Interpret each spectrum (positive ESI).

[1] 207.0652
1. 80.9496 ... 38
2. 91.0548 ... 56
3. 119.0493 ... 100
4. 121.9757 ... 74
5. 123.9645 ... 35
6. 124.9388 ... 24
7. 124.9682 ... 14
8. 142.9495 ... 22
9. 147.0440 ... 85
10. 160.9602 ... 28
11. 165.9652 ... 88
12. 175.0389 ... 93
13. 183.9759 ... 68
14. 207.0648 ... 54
The ion is C11H11O4+. Collision energy 27.5.

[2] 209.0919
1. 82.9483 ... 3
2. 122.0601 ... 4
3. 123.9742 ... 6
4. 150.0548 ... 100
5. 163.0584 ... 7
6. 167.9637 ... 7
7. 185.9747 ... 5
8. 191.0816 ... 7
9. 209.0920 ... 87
Likely formula C10H12N2O3 ([M+H]+, ion C10H13N2O3+). Estimated probability 0.72. Collision energy 27.5.
Fragment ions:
  122.0601: C7H8NO+ loss of C3H5NO2
  150.0548: C8H8NO2+ loss of C2H5NO
  191.0816: C10H11N2O2+ loss of H2O
  209.0920: C10H13N2O3+ (precursor)

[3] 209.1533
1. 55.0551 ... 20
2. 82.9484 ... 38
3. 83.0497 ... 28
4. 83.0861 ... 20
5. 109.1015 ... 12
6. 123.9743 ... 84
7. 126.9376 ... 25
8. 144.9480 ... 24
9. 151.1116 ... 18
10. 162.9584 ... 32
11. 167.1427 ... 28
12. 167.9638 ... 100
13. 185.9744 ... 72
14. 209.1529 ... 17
Best ion formula, uncertain: C13H21O2+. Some main peaks are unassigned, so the spectrum may be mixed. Collision energy 27.5.

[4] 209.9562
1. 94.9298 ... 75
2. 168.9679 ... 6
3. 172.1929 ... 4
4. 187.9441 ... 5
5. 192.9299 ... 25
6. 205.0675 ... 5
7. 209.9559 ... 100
Reads as inorganic or metal-containing ion. Estimated probability 0.65. Collision energy 27.5.

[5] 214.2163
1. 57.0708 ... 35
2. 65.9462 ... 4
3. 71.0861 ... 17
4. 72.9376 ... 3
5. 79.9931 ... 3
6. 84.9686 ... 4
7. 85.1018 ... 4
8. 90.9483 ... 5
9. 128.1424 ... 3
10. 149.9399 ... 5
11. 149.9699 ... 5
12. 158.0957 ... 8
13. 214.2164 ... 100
Best ion formula, uncertain: C13H28NO+. The call may need more than this one scan. Estimated probability 0.84. Collision energy 27.5.
Fragment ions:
  57.0708: C4H9+
  71.0861: C5H11+
  85.1018: C6H13+
  214.2164: C13H28NO+ (precursor)

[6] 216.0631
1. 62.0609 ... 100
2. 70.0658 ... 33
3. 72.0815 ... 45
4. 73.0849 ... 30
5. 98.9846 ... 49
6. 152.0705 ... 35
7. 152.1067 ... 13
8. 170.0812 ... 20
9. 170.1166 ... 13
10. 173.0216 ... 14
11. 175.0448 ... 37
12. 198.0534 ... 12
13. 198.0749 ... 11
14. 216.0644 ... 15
Tentatively glycerol-3-phosphoethanolamine, NCCOP(=O)(O)OCC(O)CO (C5H14NO6P, [M+H]+). The call may need more than this one scan. Estimated probability 0.60. Collision energy 27.5.
Structure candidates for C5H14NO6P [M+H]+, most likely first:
  glycerol-3-phosphoethanolamine, NCCOP(=O)(O)OCC(O)CO (60%)
  something else (40%)
Fragment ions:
  62.0609: C2H8NO+
  70.0658: C4H8N+
  72.0815: C4H10N+
  98.9846: H4O4P+
  173.0216: C3H10O6P+ loss of C2H5N
  198.0534: C5H13NO5P+ loss of H2O
  216.0644: C5H15NO6P+ (precursor)

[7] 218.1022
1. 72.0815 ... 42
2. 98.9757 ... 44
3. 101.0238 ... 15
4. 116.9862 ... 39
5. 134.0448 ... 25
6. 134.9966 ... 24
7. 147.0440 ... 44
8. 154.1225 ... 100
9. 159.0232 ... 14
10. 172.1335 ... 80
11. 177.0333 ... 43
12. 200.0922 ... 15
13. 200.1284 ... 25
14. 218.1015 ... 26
Best ion formula, uncertain: C9H16NO5+. Collision energy 27.5.

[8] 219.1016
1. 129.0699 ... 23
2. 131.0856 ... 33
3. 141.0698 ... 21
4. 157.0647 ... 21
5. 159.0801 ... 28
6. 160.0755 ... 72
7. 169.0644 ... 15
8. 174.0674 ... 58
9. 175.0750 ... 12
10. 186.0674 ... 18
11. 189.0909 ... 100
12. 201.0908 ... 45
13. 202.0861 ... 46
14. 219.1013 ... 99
Likely formula C13H14O3 ([M+H]+, ion C13H15O3+). Estimated probability 0.79. Collision energy 27.5.
Fragment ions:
  129.0699: C10H9+ loss of C3H6O3
  131.0856: C10H11+ loss of C3H4O3
  141.0698: C11H9+ loss of C2H6O3
  157.0647: C11H9O+ loss of C2H6O2
  159.0801: C11H11O+ loss of C2H4O2
  169.0644: C12H9O+ loss of CH6O2
  174.0674: C11H10O2+•
  175.0750: C11H11O2+ loss of C2H4O
  186.0674: C12H10O2+•
  189.0909: C12H13O2+ loss of CH2O
  201.0908: C13H13O2+ loss of H2O
  219.1013: C13H15O3+ (precursor)

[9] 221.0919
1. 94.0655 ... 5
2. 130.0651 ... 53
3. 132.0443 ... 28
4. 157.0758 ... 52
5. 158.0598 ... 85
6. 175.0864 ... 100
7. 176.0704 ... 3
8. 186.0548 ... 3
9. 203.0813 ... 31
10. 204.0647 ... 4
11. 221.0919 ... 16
Tentatively Oxindolylalanine, NC(CC1C(=O)Nc2ccccc21)C(=O)O (C11H12N2O3, [M+H]+). Likely class: Indoles and derivatives. Estimated probability 0.64. Collision energy 27.5.
Structure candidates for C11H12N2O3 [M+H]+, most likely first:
  Oxindolylalanine, NC(CC1C(=O)Nc2ccccc21)C(=O)O (64%)
  O=C(O)C1CC2c3ccccc3NOC2N1 (4%)
  2-(3-amino-2-oxo-3,4-dihydro-1H-quinolin-4-yl)acetic acid, NC1C(=O)Nc2ccccc2C1CC(=O)O (4%)
  O=C(O)C1CC2(O)c3ccccc3NC2N1 (3%)
  something else (25%)
Fragment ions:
  94.0655: C6H8N+
  130.0651: C9H8N+ loss of C2H5NO3
  132.0443: C8H6NO+ loss of C3H7NO2
  157.0758: C10H9N2+ loss of CH2O2 + H2O
  158.0598: C10H8NO+ loss of CH5NO2
  175.0864: C10H11N2O+ loss of CH2O2
  203.0813: C11H11N2O2+ loss of H2O
  221.0919: C11H13N2O3+ (precursor)

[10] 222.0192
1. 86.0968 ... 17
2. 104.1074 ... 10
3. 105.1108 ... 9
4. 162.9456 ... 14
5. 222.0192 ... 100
Best ion formula, uncertain: C5H13KNO4S+. The call may need more than this one scan. Estimated probability 0.67. Collision energy 27.5.
Structure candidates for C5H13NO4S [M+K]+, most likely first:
  choline sulfate, C[N+](C)(C)CCOS(=O)(=O)[O-] (46%)
  something else (54%)
Fragment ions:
  86.0968: C5H12N+
  162.9456: C2H4KO4S+ loss of C3H9N
  222.0192: C5H13KNO4S+ (precursor)

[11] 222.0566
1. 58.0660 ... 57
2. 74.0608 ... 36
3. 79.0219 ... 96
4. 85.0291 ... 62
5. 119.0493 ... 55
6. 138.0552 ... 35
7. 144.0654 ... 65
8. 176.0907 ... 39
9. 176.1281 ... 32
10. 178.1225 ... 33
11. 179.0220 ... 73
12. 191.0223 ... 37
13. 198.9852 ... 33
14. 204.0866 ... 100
Low-mass fragments fit 138.0552 C7H8NO2+, 85.0291 C4H5O2+, 74.0608 C3H8NO+. No formula scored well. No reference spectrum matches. Collision energy 27.5.

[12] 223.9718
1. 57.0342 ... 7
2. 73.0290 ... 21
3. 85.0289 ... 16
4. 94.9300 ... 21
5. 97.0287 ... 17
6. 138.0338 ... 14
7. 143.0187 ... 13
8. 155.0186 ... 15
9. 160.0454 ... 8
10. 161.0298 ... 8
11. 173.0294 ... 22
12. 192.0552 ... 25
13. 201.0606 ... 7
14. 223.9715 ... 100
Losses from the precursor: C5H7NO3 to 94.9300. No formula scored well. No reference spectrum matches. Collision energy 27.5.

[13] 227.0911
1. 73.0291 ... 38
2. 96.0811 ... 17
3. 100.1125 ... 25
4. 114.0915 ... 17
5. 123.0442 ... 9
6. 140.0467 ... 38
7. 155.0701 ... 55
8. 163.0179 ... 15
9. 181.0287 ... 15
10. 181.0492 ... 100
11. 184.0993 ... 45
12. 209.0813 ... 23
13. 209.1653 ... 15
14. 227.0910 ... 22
Tentatively COc1cc(C(=O)CCO)cc(OC)c1O (C11H14O5, [M+H]+). Likely class: Organooxygen compounds. Estimated probability 0.63. Collision energy 27.5.
Structure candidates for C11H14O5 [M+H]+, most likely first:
  COc1cc(C(=O)CCO)cc(OC)c1O (63%)
  something else (37%)
Fragment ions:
  73.0291: C3H5O2+
  123.0442: C7H7O2+
  140.0467: C7H8O3+•
  155.0701: C8H11O3+ loss of C3H4O2
  181.0492: C9H9O4+ loss of C2H6O
  209.0813: C11H13O4+ loss of H2O
  227.0910: C11H15O5+ (precursor)

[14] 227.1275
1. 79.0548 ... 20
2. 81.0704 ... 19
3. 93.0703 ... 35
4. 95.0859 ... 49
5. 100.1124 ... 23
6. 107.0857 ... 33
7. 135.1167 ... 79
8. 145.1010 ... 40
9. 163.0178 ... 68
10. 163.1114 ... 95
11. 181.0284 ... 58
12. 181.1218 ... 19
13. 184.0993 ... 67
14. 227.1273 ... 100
Likely formula C12H18O4 ([M+H]+, ion C12H19O4+). Estimated probability 0.87. Collision energy 27.5.
Fragment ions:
  79.0548: C6H7+
  81.0704: C6H9+
  93.0703: C7H9+
  95.0859: C7H11+
  107.0857: C8H11+
  135.1167: C10H15+ loss of C2H4O4
  145.1010: C11H13+ loss of CH6O4
  163.1114: C11H15O+ loss of CH2O2 + H2O
  181.1218: C11H17O2+ loss of CH2O2
  227.1273: C12H19O4+ (precursor)

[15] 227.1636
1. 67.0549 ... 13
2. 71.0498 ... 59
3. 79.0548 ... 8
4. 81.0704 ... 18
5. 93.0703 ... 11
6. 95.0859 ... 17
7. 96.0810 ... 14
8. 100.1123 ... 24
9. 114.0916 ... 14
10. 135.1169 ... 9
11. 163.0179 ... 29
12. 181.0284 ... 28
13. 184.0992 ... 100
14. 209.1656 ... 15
Likely formula C13H22O3 ([M+H]+, ion C13H23O3+). Some main peaks are unassigned, so the spectrum may be mixed. Collision energy 27.5.

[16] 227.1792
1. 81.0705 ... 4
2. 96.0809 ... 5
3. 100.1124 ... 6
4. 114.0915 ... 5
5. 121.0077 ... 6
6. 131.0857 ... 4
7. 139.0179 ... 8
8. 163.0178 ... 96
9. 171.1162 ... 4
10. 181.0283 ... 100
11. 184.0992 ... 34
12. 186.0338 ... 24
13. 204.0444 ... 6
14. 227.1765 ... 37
Best ion formula, uncertain: C17H23+. The call may need more than this one scan. Some main peaks are unassigned, so the spectrum may be mixed. Collision energy 27.5.

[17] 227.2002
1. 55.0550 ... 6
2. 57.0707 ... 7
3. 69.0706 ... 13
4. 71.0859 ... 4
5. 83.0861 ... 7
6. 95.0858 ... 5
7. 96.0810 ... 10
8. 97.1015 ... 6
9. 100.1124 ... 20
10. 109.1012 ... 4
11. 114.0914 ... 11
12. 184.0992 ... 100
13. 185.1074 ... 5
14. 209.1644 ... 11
The ion is C14H27O2+. Some main peaks are unassigned, so the spectrum may be mixed. Collision energy 27.5.

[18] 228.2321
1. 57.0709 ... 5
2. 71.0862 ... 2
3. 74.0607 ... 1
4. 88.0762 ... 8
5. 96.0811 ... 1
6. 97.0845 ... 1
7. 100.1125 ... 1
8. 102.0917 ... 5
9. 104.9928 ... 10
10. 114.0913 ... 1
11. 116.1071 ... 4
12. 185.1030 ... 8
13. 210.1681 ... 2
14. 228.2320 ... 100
The ion is C14H30NO+. Estimated probability 0.92. Collision energy 27.5.
Fragment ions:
  57.0709: C4H9+
  71.0862: C5H11+
  74.0607: C3H8NO+
  88.0762: C4H10NO+
  96.0811: C6H10N+
  100.1125: C6H14N+
  102.0917: C5H12NO+
  114.0913: C6H12NO+
  116.1071: C6H14NO+
  228.2320: C14H30NO+ (precursor)

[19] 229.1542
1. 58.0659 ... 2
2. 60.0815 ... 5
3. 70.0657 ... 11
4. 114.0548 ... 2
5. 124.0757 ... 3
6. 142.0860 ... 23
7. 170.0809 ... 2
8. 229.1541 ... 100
[M]+ of C11H21N2O3, probably Tmap, CC(C(=O)N1CCCC1C(=O)[O-])[N+](C)(C)C. Estimated probability 0.71. Collision energy 27.5.
Structure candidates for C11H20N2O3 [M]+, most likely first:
  Tmap, CC(C(=O)N1CCCC1C(=O)[O-])[N+](C)(C)C (71%)
  something else (29%)
Fragment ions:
  58.0659: C3H8N+
  60.0815: C3H10N+ protonated trimethylamine
  70.0657: C4H8N+ pyrrolinium (proline/pyrrolidine immonium)
  114.0548: C5H8NO2+
  124.0757: C7H10NO+
  142.0860: C7H12NO2+ loss of C4H9NO
  170.0809: C8H12NO3+ loss of C3H9N
  229.1541: C11H21N2O3+ (precursor)

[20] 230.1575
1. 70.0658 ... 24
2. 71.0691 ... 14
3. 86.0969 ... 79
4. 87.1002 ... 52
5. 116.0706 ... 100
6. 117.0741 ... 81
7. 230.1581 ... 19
Low-mass fragments fit 86.0969 C5H12N+, 70.0658 C4H8N+. Often a marker: 86.0969 (leucine or isoleucine immonium), 70.0658 (proline immonium); isomers are possible. No formula scored well. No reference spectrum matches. Collision energy 27.5.

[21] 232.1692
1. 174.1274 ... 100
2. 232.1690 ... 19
Likely formula C15H21NO ([M+H]+, ion C15H22NO+). Estimated probability 0.88. Collision energy 27.5.
Fragment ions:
  174.1274: C12H16N+ loss of C3H6O
  232.1690: C15H22NO+ (precursor)

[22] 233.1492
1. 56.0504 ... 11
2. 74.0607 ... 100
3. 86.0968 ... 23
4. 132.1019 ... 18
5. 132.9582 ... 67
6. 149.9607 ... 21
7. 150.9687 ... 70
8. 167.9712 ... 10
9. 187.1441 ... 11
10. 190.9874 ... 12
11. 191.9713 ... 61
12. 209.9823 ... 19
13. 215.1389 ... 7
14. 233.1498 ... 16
Likely formula C10H20N2O4 ([M+H]+, ion C10H21N2O4+). Some main peaks are unassigned, so the spectrum may be mixed. Collision energy 27.5.

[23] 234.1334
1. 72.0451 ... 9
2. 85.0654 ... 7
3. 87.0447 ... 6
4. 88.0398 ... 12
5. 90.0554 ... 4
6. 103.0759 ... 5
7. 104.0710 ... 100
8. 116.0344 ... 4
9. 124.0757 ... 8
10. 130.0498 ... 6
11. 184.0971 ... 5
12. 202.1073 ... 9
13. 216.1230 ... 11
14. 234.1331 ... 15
Tentatively Methyl pantothenate, COC(=O)CCNC(=O)C(O)C(C)(C)CO (C10H19NO5, [M+H]+). Estimated probability 0.65. Collision energy 27.5.
Structure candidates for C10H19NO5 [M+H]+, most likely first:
  Methyl pantothenate, COC(=O)CCNC(=O)C(O)C(C)(C)CO (65%)
  something else (35%)
Fragment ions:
  72.0451: C3H6NO+
  85.0654: C5H9O+
  87.0447: C4H7O2+
  88.0398: C3H6NO2+
  90.0554: C3H8NO2+
  103.0759: C5H11O2+
  104.0710: C4H10NO2+
  116.0344: C4H6NO3+
  124.0757: C7H10NO+
  130.0498: C5H8NO3+
  184.0971: C9H14NO3+ loss of CH6O2
  202.1073: C9H16NO4+ loss of CH4O
  216.1230: C10H18NO4+ loss of H2O
  234.1331: C10H20NO5+ (precursor)

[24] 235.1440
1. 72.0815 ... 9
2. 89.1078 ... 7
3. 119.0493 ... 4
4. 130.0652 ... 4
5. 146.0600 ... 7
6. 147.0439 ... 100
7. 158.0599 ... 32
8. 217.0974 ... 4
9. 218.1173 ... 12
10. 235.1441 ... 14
[M+H]+ of C13H18N2O2, probably Coumaroyl putrescin, NCCCCNC(=O)C=Cc1ccc(O)cc1. Likely class: Cinnamic acids and derivatives. Estimated probability 0.87. Collision energy 27.5.
Structure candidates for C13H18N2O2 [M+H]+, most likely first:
  Coumaroyl putrescin, NCCCCNC(=O)C=Cc1ccc(O)cc1 (87%)
  something else (13%)
Fragment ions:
  72.0815: C4H10N+
  89.1078: C4H13N2+
  119.0493: C8H7O+
  130.0652: C9H8N+
  146.0600: C9H8NO+ loss of C4H11NO
  147.0439: C9H7O2+ coumaroyl acylium
  158.0599: C10H8NO+ loss of C3H11NO
  218.1173: C13H16NO2+ loss of NH3
  235.1441: C13H19N2O2+ (precursor)

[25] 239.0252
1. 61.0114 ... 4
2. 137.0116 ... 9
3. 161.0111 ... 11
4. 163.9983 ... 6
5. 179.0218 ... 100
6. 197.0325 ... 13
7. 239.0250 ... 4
Reads as metal adduct ion. Estimated probability 0.59. Collision energy 27.5.

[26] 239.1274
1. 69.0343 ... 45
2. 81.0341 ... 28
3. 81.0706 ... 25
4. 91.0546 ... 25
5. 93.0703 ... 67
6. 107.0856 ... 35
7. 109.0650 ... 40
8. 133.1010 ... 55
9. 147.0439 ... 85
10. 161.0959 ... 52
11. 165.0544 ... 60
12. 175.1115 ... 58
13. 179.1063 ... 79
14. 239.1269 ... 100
Likely formula C13H18O4 ([M+H]+, ion C13H19O4+). Estimated probability 0.75. Collision energy 27.5.
Fragment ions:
  69.0343: C4H5O+
  81.0341: C5H5O+
  81.0706: C6H9+
  91.0546: C7H7+
  93.0703: C7H9+
  107.0856: C8H11+
  109.0650: C7H9O+
  133.1010: C10H13+
  161.0959: C11H13O+ loss of C2H6O3
  165.0544: C9H9O3+ loss of C4H10O
  175.1115: C12H15O+ loss of CH2O2 + H2O
  179.1063: C11H15O2+ loss of C2H4O2
  239.1269: C13H19O4+ (precursor)

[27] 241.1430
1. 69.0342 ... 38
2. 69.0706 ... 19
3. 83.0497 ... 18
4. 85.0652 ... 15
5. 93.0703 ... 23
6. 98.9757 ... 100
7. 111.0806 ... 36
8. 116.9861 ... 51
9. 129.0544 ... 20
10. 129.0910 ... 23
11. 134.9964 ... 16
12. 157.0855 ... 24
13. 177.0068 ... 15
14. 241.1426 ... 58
Best ion formula, uncertain: C13H21O4+. The call may need more than this one scan. Estimated probability 0.78. Collision energy 27.5.
Fragment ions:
  69.0342: C4H5O+
  69.0706: C5H9+
  83.0497: C5H7O+
  85.0652: C5H9O+
  93.0703: C7H9+
  111.0806: C7H11O+
  129.0544: C6H9O3+
  129.0910: C7H13O2+
  157.0855: C8H13O3+ loss of C5H8O
  241.1426: C13H21O4+ (precursor)

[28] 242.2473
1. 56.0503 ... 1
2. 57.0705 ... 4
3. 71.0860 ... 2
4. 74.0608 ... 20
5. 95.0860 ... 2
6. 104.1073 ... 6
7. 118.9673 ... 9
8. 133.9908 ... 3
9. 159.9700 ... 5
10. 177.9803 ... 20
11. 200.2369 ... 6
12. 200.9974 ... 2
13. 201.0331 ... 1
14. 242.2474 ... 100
Losses from the precursor: C2H2O to 200.2369. Low-mass fragments fit 104.1073 C5H14NO+, 74.0608 C3H8NO+, 71.0860 C5H11+, 57.0705 C4H9+. Often a marker: 104.1073 (choline); isomers are possible. No formula scored well. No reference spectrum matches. Collision energy 27.5.

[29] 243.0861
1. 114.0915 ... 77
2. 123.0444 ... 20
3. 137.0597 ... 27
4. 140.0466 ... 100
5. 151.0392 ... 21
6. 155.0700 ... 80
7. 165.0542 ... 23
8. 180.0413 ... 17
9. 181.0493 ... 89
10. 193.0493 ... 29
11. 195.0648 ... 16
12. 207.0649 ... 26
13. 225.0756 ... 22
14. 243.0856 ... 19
[M+H]+ of C11H14O6; a weak lead is 2,3-dihydroxy-1-(4-hydroxy-3,5-dimethoxyphenyl)propan-1-one, COc1cc(C(=O)C(O)CO)cc(OC)c1O or something close to it. Estimated probability 0.51. Collision energy 27.5.
Structure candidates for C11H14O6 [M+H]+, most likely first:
  2,3-dihydroxy-1-(4-hydroxy-3,5-dimethoxyphenyl)propan-1-one, COc1cc(C(=O)C(O)CO)cc(OC)c1O (41%)
  COc1cc(C(=O)C(O)CO)cc(CO)c1O (4%)
  methyl 2-hydroxy-2-(4-hydroxy-3,5-dimethoxyphenyl)acetate, COC(=O)C(O)c1cc(OC)c(O)c(OC)c1 (3%)
  something else (52%)
Fragment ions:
  123.0444: C7H7O2+
  137.0597: C8H9O2+
  140.0466: C7H8O3+•
  151.0392: C8H7O3+ loss of C3H8O3
  155.0700: C8H11O3+ loss of C3H4O3
  165.0542: C9H9O3+ loss of C2H6O3
  180.0413: C9H8O4+•
  181.0493: C9H9O4+ loss of C2H6O2
  193.0493: C10H9O4+ loss of CH6O2
  195.0648: C10H11O4+ loss of CH4O2
  207.0649: C11H11O4+ loss of 2 H2O
  225.0756: C11H13O5+ loss of H2O
  243.0856: C11H15O6+ (precursor)

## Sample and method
Species named by the depositors: Oryza sativa
MS platform: Q Exactive
Project: Reference metabolome of Oryza sativa, several tissues, redundant spectra removed
